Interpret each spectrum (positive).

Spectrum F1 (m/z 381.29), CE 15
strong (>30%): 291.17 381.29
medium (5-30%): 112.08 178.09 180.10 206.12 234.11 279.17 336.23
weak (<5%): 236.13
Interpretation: Best ion formula, uncertain: C20H37N4O3+. This scan alone may not settle the call. RT 16.3 min.

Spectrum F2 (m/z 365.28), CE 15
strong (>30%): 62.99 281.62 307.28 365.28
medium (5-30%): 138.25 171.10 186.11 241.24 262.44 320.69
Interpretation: Composition C19H38N2NaO3+; not identified further. Another ion of the same compound would help confirm this. RT 18.3 min.

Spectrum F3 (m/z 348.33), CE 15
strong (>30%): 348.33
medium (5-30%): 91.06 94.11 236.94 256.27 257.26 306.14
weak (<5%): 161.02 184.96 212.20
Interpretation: Best ion formula, uncertain: C23H42NO+. This spectrum alone may not be enough to confirm it. RT 21.6 min.

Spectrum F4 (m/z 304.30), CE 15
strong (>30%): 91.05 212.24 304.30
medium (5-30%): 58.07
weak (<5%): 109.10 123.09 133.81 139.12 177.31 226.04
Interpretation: [M]+ of C21H38N; a weak lead is Benzododecinium, CCCCCCCCCCCC[N+](C)(C)Cc1ccccc1 or something close to it. This scan alone may not settle the call. Confidence 0.51. RT 19.2 min.
Candidates for C21H38N [M]+, with the chance of each: Benzododecinium, CCCCCCCCCCCC[N+](C)(C)Cc1ccccc1 21% | something else 79%

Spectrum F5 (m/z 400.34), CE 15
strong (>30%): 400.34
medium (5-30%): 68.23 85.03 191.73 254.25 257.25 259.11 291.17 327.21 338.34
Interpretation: Best ion formula, uncertain: C23H46NO4+. This spectrum alone may not be enough to confirm it. RT 20.1 min.

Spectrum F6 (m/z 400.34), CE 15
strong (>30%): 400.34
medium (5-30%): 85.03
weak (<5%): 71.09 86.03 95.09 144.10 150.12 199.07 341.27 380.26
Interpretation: Best ion formula, uncertain: C23H46NO4+. This spectrum alone may not be enough to confirm it. Confidence 0.77. RT 20.3 min.

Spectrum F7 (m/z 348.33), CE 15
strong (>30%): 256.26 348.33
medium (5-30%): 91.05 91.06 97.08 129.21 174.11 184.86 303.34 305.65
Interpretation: Best ion formula, uncertain: C23H42NO+. This spectrum alone may not be enough to confirm it. RT 22.1 min.

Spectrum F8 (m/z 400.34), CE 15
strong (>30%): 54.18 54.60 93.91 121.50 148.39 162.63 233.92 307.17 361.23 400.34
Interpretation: Best ion formula, uncertain: C23H46NO4+. This spectrum alone may not be enough to confirm it. RT 20.1 min.

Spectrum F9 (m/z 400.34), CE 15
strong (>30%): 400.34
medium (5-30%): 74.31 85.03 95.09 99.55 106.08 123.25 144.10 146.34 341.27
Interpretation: Best ion formula, uncertain: C23H46NO4+. This spectrum alone may not be enough to confirm it. RT 20.6 min.

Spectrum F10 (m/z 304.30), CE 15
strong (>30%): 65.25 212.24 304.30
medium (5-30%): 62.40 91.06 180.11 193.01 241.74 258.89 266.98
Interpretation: Best ion formula, uncertain: C21H38N+. This scan alone may not settle the call. RT 19.6 min.

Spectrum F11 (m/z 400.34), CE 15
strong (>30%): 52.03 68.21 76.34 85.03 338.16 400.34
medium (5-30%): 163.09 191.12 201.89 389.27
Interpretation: Best ion formula, uncertain: C23H46NO4+. This spectrum alone may not be enough to confirm it. RT 20.8 min.

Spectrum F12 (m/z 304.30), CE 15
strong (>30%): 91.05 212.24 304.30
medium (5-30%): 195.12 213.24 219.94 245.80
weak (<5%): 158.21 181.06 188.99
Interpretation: [M]+ of C21H38N; a weak lead is Benzododecinium, CCCCCCCCCCCC[N+](C)(C)Cc1ccccc1 or something close to it. This scan alone may not settle the call. Confidence 0.60. RT 19.4 min.
Candidates for C21H38N [M]+, with the chance of each: Benzododecinium, CCCCCCCCCCCC[N+](C)(C)Cc1ccccc1 60% | something else 40%

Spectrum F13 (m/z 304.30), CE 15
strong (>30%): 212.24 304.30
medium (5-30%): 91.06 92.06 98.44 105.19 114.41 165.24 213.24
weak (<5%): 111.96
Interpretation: [M]+ of C21H38N; a weak lead is Benzododecinium, CCCCCCCCCCCC[N+](C)(C)Cc1ccccc1 or something close to it. This scan alone may not settle the call. Confidence 0.60. RT 19.4 min.
Candidates for C21H38N [M]+, with the chance of each: Benzododecinium, CCCCCCCCCCCC[N+](C)(C)Cc1ccccc1 60% | something else 40%

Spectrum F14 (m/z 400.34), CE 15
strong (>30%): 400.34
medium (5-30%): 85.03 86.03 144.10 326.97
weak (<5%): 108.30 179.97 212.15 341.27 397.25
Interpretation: Best ion formula, uncertain: C23H46NO4+. This spectrum alone may not be enough to confirm it. RT 20.6 min.

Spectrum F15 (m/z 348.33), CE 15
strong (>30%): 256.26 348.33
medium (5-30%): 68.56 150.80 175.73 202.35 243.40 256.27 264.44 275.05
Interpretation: Best ion formula, uncertain: C23H42NO+. This spectrum alone may not be enough to confirm it. RT 21.9 min.

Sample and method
MS platform: Waters SYNAPT G2-S
